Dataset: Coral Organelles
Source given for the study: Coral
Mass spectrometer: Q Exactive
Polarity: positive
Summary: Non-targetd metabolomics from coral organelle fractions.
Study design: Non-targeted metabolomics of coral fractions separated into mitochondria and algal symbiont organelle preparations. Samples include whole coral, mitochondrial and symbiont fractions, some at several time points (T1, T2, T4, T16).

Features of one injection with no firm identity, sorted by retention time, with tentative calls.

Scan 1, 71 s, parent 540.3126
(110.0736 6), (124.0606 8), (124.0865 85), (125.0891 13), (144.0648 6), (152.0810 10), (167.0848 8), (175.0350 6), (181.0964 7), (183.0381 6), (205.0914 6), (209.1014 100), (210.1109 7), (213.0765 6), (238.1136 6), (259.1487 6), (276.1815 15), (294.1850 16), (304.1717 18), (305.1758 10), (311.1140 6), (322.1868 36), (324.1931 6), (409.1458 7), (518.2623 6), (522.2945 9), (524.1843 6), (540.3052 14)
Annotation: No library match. No confident formula. Small ions: 124.0865 C6H10N3+.

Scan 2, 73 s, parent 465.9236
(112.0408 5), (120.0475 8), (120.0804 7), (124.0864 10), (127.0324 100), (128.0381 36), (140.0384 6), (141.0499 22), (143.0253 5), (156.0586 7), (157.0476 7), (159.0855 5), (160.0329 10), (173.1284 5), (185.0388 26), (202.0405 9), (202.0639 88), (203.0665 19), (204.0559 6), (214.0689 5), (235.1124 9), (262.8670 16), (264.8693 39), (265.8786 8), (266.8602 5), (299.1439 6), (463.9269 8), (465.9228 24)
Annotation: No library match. No confident formula. Small ions: 124.0864 C6H10N3+, 120.0804 C8H10N+.

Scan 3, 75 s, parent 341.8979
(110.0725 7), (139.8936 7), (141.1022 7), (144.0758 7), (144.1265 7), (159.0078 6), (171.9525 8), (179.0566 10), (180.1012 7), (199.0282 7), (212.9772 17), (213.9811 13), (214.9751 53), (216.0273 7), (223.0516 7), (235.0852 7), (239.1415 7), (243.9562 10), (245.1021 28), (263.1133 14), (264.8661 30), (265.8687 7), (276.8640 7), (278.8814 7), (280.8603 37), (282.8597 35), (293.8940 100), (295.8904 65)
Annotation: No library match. No confident formula. Mass differences fit CH4S to 293.8940. Small ions: 141.1022 C7H13N2O+.

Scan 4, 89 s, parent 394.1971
(110.0748 7), (120.0817 100) <C8H10N+>, (121.0866 12), (127.0445 6), (132.0813 6) <C9H10N+>, (136.0805 6), (137.0781 7), (144.0680 6), (148.0592 10), (149.1049 6), (153.0648 6), (155.0834 6), (179.0367 7), (182.0842 7), (195.0805 6) <C14H11O+>, (198.1167 6), (199.1190 6), (217.1128 7), (219.1486 25) <C13H19N2O+>, (231.1088 6), (239.1440 10) <C17H19O+>, (243.0695 9), (247.1209 6), (281.1134 7) <C13H17N2O5+>, (295.1313 9), (315.1353 8) <C17H19N2O4+ (loss of C2H9NO2)>, (343.1537 6), (369.1426 7)
Annotation: Likely formula C19H27N3O6 ([M+H]+, ion C19H28N3O6+). Confidence 0.76.

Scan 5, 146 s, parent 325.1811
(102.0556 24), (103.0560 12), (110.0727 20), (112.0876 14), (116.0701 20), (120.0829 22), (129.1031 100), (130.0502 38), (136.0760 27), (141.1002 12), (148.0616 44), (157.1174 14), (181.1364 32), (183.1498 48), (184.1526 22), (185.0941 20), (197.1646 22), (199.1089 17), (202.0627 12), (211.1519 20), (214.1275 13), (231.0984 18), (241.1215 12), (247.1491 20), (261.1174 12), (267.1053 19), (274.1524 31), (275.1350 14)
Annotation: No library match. No confident formula. Small ions: 148.0616 C6H6N5+, 136.0760 C8H10NO+, 116.0701 C5H10NO2+, 102.0556 C4H8NO2+.

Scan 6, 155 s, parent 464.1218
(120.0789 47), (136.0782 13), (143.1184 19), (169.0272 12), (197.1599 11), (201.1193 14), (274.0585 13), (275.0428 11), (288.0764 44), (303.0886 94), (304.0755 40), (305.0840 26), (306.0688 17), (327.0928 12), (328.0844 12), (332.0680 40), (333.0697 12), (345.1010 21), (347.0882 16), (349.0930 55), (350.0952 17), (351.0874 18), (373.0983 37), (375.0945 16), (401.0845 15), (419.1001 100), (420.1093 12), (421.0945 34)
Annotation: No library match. No confident formula. Mass differences fit CH3NO to 419.1001. Small ions: 143.1184 C7H15N2O+.

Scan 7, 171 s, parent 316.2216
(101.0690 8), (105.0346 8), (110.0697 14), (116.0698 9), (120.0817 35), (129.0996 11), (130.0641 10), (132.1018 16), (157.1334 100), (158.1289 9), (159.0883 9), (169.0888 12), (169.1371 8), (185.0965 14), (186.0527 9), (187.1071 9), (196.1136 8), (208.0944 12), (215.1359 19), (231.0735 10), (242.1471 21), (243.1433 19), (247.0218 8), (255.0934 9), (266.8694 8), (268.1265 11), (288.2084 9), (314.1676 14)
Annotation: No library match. No confident formula. Small ions: 158.1289 C7H16N3O+, 157.1334 C8H17N2O+, 132.1018 C6H14NO2+.

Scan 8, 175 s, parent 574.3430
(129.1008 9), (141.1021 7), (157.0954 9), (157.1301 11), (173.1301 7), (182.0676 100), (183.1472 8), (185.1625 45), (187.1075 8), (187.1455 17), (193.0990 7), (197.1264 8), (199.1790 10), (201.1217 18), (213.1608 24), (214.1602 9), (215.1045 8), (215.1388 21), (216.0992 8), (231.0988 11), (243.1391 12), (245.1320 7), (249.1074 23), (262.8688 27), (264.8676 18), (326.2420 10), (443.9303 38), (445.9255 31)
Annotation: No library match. No confident formula. Small ions: 141.1021 C7H13N2O+.

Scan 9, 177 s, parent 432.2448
(116.0709 14) <C5H10NO2+>, (120.0812 38) <C8H10N+>, (129.1010 13), (141.1033 11) <C7H13N2O+>, (143.1193 13), (156.0772 11) <C6H10N3O2+>, (159.0910 11) <C10H11N2+>, (171.0977 9), (173.0917 100) <C7H13N2O3+>, (173.1296 35) <C8H17N2O2+>, (174.0916 16) <C11H12NO+>, (183.1139 21) <C9H15N2O2+>, (183.1477 18), (187.1428 25), (197.1277 15) <C10H17N2O2+>, (199.1779 10), (200.1395 10) <C9H18N3O2+>, (201.1247 19), (211.1425 10), (212.0971 12), (215.1385 14) <C10H19N2O3+>, (231.1117 25) <C11H13N5O+•>, (231.1677 14), (243.1337 9) <C11H19N2O4+>, (264.8699 9), (281.1284 12), (282.1270 12), (300.1617 12)
Annotation: Tentative composition C18H34N5O7+. The call may need more than this one scan. Confidence 0.68.

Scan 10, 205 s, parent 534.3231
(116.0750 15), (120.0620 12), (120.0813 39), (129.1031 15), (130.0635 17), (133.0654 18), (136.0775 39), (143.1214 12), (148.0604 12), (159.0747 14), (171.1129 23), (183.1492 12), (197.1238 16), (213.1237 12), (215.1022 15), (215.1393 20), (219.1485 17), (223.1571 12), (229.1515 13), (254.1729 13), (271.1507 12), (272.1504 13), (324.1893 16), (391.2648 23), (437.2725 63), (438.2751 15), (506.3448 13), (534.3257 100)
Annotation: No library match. No confident formula. Small ions: 171.1129 C8H15N2O2+, 120.0813 C8H10N+.

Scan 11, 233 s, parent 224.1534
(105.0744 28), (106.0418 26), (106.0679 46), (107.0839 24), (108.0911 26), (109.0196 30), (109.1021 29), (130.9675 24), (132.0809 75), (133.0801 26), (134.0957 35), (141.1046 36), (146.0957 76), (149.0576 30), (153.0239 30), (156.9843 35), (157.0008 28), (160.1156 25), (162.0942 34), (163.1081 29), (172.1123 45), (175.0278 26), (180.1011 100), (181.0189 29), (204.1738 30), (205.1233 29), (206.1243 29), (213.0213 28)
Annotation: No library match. No confident formula.

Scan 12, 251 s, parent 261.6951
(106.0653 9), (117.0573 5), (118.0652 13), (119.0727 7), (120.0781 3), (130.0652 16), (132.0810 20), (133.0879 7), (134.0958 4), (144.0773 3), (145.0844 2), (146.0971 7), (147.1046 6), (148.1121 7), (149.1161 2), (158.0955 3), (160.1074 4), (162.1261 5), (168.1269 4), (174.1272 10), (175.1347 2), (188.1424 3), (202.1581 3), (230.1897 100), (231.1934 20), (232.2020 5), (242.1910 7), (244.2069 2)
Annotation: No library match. No confident formula.

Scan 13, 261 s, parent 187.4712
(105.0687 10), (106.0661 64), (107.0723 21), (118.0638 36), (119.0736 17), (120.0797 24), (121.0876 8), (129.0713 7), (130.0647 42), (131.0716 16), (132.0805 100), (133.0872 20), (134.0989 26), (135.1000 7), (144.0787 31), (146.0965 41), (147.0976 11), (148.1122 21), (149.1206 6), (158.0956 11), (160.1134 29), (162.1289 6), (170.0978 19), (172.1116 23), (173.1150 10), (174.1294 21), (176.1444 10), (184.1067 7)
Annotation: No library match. No confident formula.

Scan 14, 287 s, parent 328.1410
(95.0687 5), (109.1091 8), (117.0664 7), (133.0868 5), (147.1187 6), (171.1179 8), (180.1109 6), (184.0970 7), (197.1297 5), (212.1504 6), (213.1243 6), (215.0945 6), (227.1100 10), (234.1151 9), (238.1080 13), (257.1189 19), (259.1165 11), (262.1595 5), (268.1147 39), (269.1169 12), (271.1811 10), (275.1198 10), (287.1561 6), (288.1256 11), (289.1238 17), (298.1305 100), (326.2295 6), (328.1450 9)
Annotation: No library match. No confident formula. Mass differences fit CH2O to 298.1305. Small ions: 117.0664 C4H9N2O2+.

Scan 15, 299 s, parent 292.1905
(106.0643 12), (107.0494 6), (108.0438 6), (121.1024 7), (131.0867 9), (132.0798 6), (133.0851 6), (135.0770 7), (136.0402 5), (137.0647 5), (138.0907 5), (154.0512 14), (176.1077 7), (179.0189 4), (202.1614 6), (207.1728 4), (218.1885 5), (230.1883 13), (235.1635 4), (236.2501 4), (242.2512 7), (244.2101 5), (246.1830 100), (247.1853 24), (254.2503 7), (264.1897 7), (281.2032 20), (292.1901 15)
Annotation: Tentative composition C17H26NO3+.

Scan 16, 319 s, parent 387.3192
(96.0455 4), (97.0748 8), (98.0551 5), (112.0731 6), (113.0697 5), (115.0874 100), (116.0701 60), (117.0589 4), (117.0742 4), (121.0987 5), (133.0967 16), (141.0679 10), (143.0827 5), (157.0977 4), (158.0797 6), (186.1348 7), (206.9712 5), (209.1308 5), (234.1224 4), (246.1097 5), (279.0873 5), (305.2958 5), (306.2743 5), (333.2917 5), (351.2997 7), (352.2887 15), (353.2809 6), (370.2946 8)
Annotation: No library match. No confident formula. Small ions: 133.0967 C5H13N2O2+, 116.0701 C5H10NO2+.

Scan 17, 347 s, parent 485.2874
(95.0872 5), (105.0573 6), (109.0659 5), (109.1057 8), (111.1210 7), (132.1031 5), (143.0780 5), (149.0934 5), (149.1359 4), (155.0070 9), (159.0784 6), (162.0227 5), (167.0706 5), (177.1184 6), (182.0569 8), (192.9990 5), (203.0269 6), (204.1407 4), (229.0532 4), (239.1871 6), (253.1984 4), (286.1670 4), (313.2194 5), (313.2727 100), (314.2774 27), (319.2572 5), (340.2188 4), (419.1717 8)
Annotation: Composition C22H46O9P+; not identified further.

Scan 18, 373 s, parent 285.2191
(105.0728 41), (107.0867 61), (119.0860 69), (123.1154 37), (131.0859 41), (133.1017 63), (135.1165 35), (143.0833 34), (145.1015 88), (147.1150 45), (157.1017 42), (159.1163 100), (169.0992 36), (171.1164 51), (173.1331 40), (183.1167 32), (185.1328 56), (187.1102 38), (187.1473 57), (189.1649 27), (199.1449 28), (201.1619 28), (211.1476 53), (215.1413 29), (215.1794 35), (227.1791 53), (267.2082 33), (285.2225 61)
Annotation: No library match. No confident formula. Mass differences fit H2O to 267.2082. Small ions: 171.1164 C13H15+, 135.1165 C10H15+, 133.1017 C10H13+, 119.0860 C9H11+.

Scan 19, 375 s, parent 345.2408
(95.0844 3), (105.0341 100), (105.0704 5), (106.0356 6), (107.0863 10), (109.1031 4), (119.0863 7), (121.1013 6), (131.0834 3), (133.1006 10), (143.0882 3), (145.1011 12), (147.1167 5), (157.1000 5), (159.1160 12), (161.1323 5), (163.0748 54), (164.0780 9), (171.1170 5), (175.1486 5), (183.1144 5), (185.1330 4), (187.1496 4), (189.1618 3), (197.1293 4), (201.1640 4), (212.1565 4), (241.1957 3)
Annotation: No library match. No confident formula. Small ions: 171.1170 C13H15+, 147.1167 C11H15+, 145.1011 C11H13+, 121.1013 C9H13+.
